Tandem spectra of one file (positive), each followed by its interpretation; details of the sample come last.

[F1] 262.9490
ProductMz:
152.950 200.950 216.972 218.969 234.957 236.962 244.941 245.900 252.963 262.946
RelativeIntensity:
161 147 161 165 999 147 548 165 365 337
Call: Neutral losses: H2O to 244.941, CO to 234.957. No confident formula. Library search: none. Retention time: 1.5 min.

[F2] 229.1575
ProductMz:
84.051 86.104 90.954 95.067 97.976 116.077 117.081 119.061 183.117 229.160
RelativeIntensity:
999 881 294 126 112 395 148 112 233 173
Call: Neutral losses: C2H6O to 183.117. No confident formula. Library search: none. Retention time: 2.4 min.

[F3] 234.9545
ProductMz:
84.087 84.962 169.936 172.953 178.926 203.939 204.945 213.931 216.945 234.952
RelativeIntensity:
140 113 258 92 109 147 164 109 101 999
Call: Neutral losses: H2O to 216.945, CH2O to 204.945. No confident formula. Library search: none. Retention time: 2.3 min.

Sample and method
Organism: Mus musculus
Instrument: impact
Study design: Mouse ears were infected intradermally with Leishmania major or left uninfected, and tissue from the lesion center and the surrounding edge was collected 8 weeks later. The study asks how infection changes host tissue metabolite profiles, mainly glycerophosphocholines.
Treatment: uninfected control
Time: 8 weeks post-infection
Extract: aqueous (50% methanol)
Material: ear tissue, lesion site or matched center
Title: Leishmania major ear infection Apr 2017
Tags: cutaneous leishmaniasis, ear
